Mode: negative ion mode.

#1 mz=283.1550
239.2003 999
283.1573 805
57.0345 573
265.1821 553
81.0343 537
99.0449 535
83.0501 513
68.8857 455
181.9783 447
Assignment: Composition C15H23O5-; not identified further. The spectrum may be mixed. RT 208 s. Energy setting: 30.

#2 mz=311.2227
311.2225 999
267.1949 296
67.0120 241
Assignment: Composition C18H31O4-; not identified further. A better scan would help confirm this. The spectrum may be mixed. RT 209 s. Energy setting: 30.

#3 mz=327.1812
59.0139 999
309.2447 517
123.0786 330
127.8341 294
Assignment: Ion formula probably C17H27O6-. The spectrum may be mixed. RT 209 s. Energy setting: 30.

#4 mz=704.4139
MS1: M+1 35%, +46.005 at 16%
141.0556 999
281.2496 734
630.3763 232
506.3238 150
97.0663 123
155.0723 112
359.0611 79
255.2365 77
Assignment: Ion formula probably C35H63NO11P-. RT 209 s. Energy setting: 30.
Peak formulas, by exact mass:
m/z 97.0663 C6H9O-
m/z 141.0556 C7H9O3-
m/z 155.0723 C8H11O3-
m/z 506.3238 C25H49NO7P- (C10H14O4 lost)
m/z 630.3763 C32H57NO9P- (C3H6O2 lost)

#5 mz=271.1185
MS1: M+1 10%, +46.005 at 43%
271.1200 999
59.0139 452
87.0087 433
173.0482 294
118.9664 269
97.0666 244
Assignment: Ion formula probably C13H19O6-. RT 210 s. Energy setting: 30.
Peak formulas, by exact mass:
m/z 59.0139 C2H3O2-
m/z 87.0087 C3H3O3- (C10H16O3 lost)
m/z 97.0666 C6H9O- (C7H10O5 lost)
m/z 271.1200 precursor

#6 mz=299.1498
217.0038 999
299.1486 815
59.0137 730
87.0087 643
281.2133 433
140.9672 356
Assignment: Composition C15H23O6-; not identified further. This ion alone may not settle the call. The spectrum may be mixed. RT 210 s. Energy setting: 30.

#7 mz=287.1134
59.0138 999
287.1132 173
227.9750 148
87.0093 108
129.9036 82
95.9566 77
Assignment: Ion formula probably C13H19O7-. The spectrum may be mixed. RT 210 s. Energy setting: 30.
Peak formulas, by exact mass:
m/z 59.0138 C2H3O2-
m/z 87.0093 C3H3O3-
m/z 287.1132 precursor

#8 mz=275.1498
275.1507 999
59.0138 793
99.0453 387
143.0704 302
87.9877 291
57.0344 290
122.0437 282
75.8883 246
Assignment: Composition C13H23O6-; not identified further. A better scan would help confirm this. The spectrum may be mixed. RT 210 s. Energy setting: 30.
Peak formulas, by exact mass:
m/z 57.0344 C3H5O-
m/z 59.0138 C2H3O2-
m/z 99.0453 C5H7O2- (C8H16O4 lost)
m/z 143.0704 C7H11O3- (C6H12O3 lost)
m/z 275.1507 precursor

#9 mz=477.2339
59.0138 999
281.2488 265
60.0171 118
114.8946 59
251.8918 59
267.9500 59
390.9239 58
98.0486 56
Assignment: Composition C22H37O11-; not identified further. A better scan would help confirm this. The spectrum may be mixed. RT 210 s. Energy setting: 30.
Peak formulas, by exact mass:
m/z 59.0138 C2H3O2-
m/z 281.2488 C18H33O2- (C4H4O9 lost)

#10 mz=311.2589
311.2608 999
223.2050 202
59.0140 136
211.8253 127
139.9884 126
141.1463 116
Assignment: Ion formula probably C19H35O3-. The spectrum may be mixed. RT 210 s. Energy setting: 30.

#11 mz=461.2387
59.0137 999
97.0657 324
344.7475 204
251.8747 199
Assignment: Ion formula probably C22H37O10-. The spectrum may be mixed. RT 210 s. Energy setting: 30.
Peak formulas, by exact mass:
m/z 59.0137 C2H3O2-
m/z 97.0657 C6H9O-

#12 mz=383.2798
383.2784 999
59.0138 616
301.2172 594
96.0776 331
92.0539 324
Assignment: Ion formula probably C22H39O5-. The spectrum may be mixed. RT 210 s. Energy setting: 30.
Peak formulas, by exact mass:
m/z 59.0138 C2H3O2-
m/z 301.2172 C20H29O2- (C2H10O3 lost)
m/z 383.2784 precursor

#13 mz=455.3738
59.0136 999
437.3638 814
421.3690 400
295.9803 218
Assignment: C27H51O5-; most likely C27H52O5 as [M-H]-. No structure assigned. The spectrum may be mixed. RT 210 s. Energy setting: 30.
Peak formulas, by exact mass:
m/z 59.0136 C2H3O2-
m/z 437.3638 C27H49O4- (H2O lost)

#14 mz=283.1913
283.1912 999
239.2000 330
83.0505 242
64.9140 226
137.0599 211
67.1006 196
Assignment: Ion formula probably C16H27O4-. The spectrum may be mixed. RT 210 s. Energy setting: 30.

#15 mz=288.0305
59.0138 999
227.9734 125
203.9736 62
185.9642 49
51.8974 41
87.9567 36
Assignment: Tentative formulas, best first: C11H12Cl2N3O2- (score 0.59, explains 82%). The first would be C11H13Cl2N3O2 as [M-H]-. Under C11H12Cl2N3O2-: assigned ions: 227.9734 C8H4Cl2N3O-, 203.9736 C6H4Cl2N3O-, 59.0138 C2H3O2-. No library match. The spectrum may be mixed. RT 210 s. Energy setting: 30.

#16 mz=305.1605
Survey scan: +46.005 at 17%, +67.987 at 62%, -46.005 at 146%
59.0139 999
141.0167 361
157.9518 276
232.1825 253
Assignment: Ion formula probably C14H25O7-. A better scan would help confirm this. RT 211 s. Energy setting: 30.
Peak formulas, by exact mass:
m/z 59.0139 C2H3O2-

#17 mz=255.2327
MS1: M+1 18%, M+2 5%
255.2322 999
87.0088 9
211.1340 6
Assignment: Ion formula probably C16H31O2-. A better scan would help confirm this. RT 211 s. Energy setting: 30.

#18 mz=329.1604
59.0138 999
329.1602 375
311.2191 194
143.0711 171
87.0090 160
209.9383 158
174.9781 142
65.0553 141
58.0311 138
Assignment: Ion formula probably C16H25O7-. A better scan would help confirm this. The spectrum may be mixed. RT 211 s. Energy setting: 30.
Peak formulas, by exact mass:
m/z 59.0138 C2H3O2-
m/z 87.0090 C3H3O3-
m/z 143.0711 C7H11O3- (C9H14O4 lost)
m/z 329.1602 precursor

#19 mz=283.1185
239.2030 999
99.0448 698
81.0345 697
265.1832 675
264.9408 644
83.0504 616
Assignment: Composition C14H19O6-; not identified further. A better scan would help confirm this. The spectrum may be mixed. RT 211 s. Energy setting: 30.

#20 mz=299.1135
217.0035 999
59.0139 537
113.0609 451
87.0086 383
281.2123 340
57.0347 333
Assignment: Composition C14H19O7-; not identified further. A better scan would help confirm this. The spectrum may be mixed. RT 212 s. Energy setting: 30.
Peak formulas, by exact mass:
m/z 57.0347 C3H5O-
m/z 59.0139 C2H3O2-
m/z 87.0086 C3H3O3-
m/z 113.0609 C6H9O2- (C8H10O5 lost)

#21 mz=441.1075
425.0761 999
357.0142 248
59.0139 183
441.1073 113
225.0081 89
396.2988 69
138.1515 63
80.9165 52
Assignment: Ion formula probably C20H18ClN6O4-. A better scan would help confirm this. The spectrum may be mixed. RT 212 s. Energy setting: 30.
Structure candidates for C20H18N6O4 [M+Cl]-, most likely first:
CC(=O)OCCN(CCC#N)c1ccc(N=Nc2ccc([N+](=O)[O-])cc2C#N)cc1, p=29%
not listed, p=71%
Peak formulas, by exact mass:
m/z 59.0139 C2H3O2-
m/z 225.0081 C9H6ClN2O3-
m/z 425.0761 C19H14ClN6O4- (CH4 lost)
m/z 441.1073 precursor

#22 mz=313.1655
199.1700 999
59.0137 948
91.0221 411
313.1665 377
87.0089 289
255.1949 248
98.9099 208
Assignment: Ion formula probably C16H25O6-. A better scan would help confirm this. The spectrum may be mixed. RT 212 s. Energy setting: 30.
Peak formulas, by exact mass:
m/z 59.0137 C2H3O2-
m/z 87.0089 C3H3O3-
m/z 199.1700 C12H23O2- (C4H2O4 lost)
m/z 313.1665 precursor

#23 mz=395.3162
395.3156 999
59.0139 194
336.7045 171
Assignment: Ion formula probably C24H43O4-. A better scan would help confirm this. The spectrum may be mixed. RT 212 s. Energy setting: 30.
Peak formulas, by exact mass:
m/z 59.0139 C2H3O2-
m/z 395.3156 precursor

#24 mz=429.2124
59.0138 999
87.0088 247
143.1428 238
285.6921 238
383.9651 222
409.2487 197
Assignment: Ion formula probably C21H33O9-. A better scan would help confirm this. The spectrum may be mixed. RT 212 s. Energy setting: 30.
Peak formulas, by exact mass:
m/z 59.0138 C2H3O2-
m/z 87.0088 C3H3O3-

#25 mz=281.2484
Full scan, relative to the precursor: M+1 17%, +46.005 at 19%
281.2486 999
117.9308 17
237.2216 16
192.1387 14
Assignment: Ion formula probably C18H33O2-. May be an in-source fragment. RT 212 s. Energy setting: 30.

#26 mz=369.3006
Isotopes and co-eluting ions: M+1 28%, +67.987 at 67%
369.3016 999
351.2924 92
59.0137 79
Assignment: Composition C22H41O4-; not identified further. A better scan would help confirm this. RT 213 s. Energy setting: 30.

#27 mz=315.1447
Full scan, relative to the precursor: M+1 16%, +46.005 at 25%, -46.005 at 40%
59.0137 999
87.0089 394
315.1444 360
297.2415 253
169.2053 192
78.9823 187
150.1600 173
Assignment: Composition C15H23O7-; not identified further. A better scan would help confirm this. RT 213 s. Energy setting: 30.
Peak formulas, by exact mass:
m/z 59.0137 C2H3O2-
m/z 87.0089 C3H3O3-
m/z 315.1444 precursor

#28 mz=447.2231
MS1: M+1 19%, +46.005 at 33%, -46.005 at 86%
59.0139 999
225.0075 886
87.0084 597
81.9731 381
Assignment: Ion formula probably C21H35O10-. RT 213 s. Energy setting: 30.
Peak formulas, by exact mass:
m/z 59.0139 C2H3O2-
m/z 87.0084 C3H3O3-

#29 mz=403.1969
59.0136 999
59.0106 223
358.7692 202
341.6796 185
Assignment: Composition C19H31O9-; not identified further. A better scan would help confirm this. The spectrum may be mixed. RT 213 s. Energy setting: 30.
Peak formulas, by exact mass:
m/z 59.0136 C2H3O2-

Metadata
Organism: Caenorhabditis elegans
Acquired on: Thermo Orbitrap ID-X Tribrid
Study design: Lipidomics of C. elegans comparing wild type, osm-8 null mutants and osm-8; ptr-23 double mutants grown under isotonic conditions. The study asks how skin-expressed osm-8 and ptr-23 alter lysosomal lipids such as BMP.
Material: whole worms (day 1 adults)
Genotype: osm-8(dr170) mutant
Medium: NGM plates with OP50, 51 mM NaCl
Method: negative mode lipidomics, C18
Time: day 1 adult
Data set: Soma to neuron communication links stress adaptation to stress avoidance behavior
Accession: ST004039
